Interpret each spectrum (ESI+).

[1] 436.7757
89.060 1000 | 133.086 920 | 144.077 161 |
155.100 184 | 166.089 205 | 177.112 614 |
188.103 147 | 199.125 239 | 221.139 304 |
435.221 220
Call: Small ions: 89.060 C4H9O2+. Possible markers: 89.060 (polyethylene glycol unit). No formula scored well. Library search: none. Eluted at 3.4 min.

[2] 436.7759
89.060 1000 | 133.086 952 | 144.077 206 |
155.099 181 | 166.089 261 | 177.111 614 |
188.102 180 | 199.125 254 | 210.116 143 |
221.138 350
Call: Small ions: 89.060 C4H9O2+. Possible markers: 89.060 (polyethylene glycol unit). No formula scored well. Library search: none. Eluted at 3.5 min.

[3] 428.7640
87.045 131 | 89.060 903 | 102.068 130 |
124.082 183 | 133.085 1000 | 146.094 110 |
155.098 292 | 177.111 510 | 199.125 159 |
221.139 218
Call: Small ions: 89.060 C4H9O2+, 87.045 C4H7O2+. Possible markers: 89.060 (polyethylene glycol unit). No formula scored well. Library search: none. Eluted at 3.5 min.

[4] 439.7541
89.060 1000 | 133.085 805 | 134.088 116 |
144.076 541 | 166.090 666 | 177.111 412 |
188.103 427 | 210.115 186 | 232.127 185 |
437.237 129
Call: Small ions: 89.060 C4H9O2+. Possible markers: 89.060 (polyethylene glycol unit). No formula scored well. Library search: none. Eluted at 3.5 min.

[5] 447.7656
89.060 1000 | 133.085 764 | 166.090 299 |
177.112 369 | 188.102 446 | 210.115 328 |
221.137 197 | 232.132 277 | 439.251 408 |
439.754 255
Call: Small ions: 89.060 C4H9O2+. Possible markers: 89.060 (polyethylene glycol unit). No formula scored well. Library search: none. Eluted at 3.5 min.

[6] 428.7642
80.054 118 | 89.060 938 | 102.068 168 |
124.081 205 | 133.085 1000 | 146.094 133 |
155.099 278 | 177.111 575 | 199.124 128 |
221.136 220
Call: Small ions: 89.060 C4H9O2+. Possible markers: 89.060 (polyethylene glycol unit). No formula scored well. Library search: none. Eluted at 3.5 min.

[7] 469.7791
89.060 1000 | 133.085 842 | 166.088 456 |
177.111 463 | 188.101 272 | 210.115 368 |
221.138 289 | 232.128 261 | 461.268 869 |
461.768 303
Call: Small ions: 89.060 C4H9O2+. Possible markers: 89.060 (polyethylene glycol unit). No formula scored well. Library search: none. Eluted at 3.5 min.

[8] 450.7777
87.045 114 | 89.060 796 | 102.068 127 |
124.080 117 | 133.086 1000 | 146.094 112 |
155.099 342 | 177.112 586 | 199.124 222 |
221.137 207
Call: Small ions: 89.060 C4H9O2+, 87.045 C4H7O2+. Possible markers: 89.060 (polyethylene glycol unit). No formula scored well. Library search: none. Eluted at 3.5 min.

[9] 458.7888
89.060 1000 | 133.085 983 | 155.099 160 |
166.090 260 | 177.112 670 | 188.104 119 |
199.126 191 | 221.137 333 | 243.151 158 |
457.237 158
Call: Small ions: 89.060 C4H9O2+. Possible markers: 89.060 (polyethylene glycol unit). No formula scored well. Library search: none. Eluted at 3.5 min.

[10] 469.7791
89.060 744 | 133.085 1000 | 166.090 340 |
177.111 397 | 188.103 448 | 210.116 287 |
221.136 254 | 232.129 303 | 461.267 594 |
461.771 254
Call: Small ions: 89.060 C4H9O2+. Possible markers: 89.060 (polyethylene glycol unit). No formula scored well. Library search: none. Eluted at 3.5 min.

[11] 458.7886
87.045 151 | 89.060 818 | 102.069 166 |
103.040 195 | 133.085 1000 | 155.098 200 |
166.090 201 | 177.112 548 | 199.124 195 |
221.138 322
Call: Small ions: 89.060 C4H9O2+, 87.045 C4H7O2+. Possible markers: 89.060 (polyethylene glycol unit). No formula scored well. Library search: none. Eluted at 3.5 min.

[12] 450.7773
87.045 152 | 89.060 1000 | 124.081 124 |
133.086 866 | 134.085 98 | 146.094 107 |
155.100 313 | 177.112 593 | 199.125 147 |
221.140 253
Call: Small ions: 89.060 C4H9O2+, 87.045 C4H7O2+. Possible markers: 89.060 (polyethylene glycol unit). No formula scored well. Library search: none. Eluted at 3.5 min.

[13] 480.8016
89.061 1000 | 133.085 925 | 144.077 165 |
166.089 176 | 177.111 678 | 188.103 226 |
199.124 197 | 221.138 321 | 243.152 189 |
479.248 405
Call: Small ions: 89.061 C4H9O2+. Possible markers: 89.061 (polyethylene glycol unit). No formula scored well. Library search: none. Eluted at 3.5 min.

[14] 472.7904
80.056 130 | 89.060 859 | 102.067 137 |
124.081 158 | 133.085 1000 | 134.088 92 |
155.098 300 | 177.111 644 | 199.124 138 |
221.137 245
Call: Small ions: 89.060 C4H9O2+. Possible markers: 89.060 (polyethylene glycol unit). No formula scored well. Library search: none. Eluted at 3.5 min.

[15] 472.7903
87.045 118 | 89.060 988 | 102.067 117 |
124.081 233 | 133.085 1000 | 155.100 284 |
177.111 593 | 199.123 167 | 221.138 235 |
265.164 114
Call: Small ions: 89.060 C4H9O2+, 87.045 C4H7O2+. Possible markers: 89.060 (polyethylene glycol unit). No formula scored well. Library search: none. Eluted at 3.5 min.

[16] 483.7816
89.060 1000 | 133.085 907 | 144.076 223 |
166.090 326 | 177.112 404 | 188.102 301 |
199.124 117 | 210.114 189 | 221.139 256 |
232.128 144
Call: Small ions: 89.060 C4H9O2+. Possible markers: 89.060 (polyethylene glycol unit). No formula scored well. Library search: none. Eluted at 3.5 min.

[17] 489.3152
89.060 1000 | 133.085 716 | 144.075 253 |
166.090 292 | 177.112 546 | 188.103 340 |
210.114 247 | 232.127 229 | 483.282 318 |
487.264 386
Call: Small ions: 144.075 C5H10N3O2+, 89.060 C4H9O2+. Possible markers: 89.060 (polyethylene glycol unit). No formula scored well. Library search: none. Eluted at 3.5 min.

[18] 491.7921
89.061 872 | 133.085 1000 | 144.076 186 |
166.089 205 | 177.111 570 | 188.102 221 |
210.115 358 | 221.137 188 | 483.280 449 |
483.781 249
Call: Small ions: 89.061 C4H9O2+. Possible markers: 89.061 (polyethylene glycol unit). No formula scored well. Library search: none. Eluted at 3.6 min.

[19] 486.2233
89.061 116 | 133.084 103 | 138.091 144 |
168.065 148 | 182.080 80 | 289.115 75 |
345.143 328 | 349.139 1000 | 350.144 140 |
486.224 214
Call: Ion formula probably C25H32N3O7+. This scan alone may not settle the call. Eluted at 3.6 min.
Annotated peaks: 486.224: C25H32N3O7+ precursor | 349.139: C17H21N2O6+ (loss of C8H11NO) | 345.143: C18H21N2O5+ (loss of C7H11NO2) | 182.080: C9H12NO3+ | 168.065: C8H10NO3+ | 138.091: C8H12NO+

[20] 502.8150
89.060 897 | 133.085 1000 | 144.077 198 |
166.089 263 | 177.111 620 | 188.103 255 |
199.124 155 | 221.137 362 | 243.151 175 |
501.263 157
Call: Small ions: 89.060 C4H9O2+. Possible markers: 89.060 (polyethylene glycol unit). No formula scored well. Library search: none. Eluted at 3.6 min.

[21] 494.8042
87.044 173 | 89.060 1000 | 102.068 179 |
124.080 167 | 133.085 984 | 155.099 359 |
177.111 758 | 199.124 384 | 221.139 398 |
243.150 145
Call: Small ions: 89.060 C4H9O2+, 87.044 C4H7O2+. Possible markers: 89.060 (polyethylene glycol unit). No formula scored well. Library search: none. Eluted at 3.6 min.

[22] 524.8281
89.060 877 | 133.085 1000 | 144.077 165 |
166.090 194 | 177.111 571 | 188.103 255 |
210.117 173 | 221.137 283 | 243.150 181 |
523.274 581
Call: Small ions: 89.060 C4H9O2+. Possible markers: 89.060 (polyethylene glycol unit). No formula scored well. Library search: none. Eluted at 3.6 min.

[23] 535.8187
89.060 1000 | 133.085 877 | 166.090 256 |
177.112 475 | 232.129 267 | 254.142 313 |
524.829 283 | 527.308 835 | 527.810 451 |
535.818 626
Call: Small ions: 89.060 C4H9O2+. Possible markers: 89.060 (polyethylene glycol unit). No formula scored well. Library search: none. Eluted at 3.6 min.

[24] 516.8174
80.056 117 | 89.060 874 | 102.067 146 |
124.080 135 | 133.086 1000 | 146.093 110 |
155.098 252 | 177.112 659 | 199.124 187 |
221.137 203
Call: Small ions: 89.060 C4H9O2+. Possible markers: 89.060 (polyethylene glycol unit). No formula scored well. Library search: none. Eluted at 3.6 min.

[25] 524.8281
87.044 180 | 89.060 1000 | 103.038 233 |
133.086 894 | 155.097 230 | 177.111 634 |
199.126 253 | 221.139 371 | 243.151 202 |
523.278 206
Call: Small ions: 103.038 C4H7O3+, 89.060 C4H9O2+, 87.044 C4H7O2+. Possible markers: 89.060 (polyethylene glycol unit). No formula scored well. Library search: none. Eluted at 3.6 min.

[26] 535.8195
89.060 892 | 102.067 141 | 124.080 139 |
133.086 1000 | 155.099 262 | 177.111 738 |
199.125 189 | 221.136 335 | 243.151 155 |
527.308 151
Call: Small ions: 89.060 C4H9O2+. Possible markers: 89.060 (polyethylene glycol unit). No formula scored well. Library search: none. Eluted at 3.6 min.

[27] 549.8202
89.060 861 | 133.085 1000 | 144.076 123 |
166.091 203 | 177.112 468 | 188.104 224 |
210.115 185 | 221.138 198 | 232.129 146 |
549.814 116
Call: Small ions: 89.060 C4H9O2+. Possible markers: 89.060 (polyethylene glycol unit). No formula scored well. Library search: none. Eluted at 3.7 min.

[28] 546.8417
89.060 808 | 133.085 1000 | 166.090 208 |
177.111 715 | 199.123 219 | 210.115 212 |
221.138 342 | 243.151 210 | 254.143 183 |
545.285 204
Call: Small ions: 89.060 C4H9O2+. Possible markers: 89.060 (polyethylene glycol unit). No formula scored well. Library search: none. Eluted at 3.7 min.

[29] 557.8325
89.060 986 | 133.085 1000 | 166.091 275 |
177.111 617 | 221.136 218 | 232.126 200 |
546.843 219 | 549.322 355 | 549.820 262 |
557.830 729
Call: Small ions: 89.060 C4H9O2+. Possible markers: 89.060 (polyethylene glycol unit). No formula scored well. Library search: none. Eluted at 3.7 min.

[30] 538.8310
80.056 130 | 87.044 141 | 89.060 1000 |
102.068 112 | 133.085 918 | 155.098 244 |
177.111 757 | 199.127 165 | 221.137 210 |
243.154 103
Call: Small ions: 89.060 C4H9O2+, 87.044 C4H7O2+. Possible markers: 89.060 (polyethylene glycol unit). No formula scored well. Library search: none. Eluted at 3.7 min.

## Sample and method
Organism or sample type: Homo sapiens
Acquired on: maXis
Study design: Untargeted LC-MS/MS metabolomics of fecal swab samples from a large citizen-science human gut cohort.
Clinical group: healthy
Material: feces
Extract: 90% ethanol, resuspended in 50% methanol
Dataset: AmericanGut3K dataset
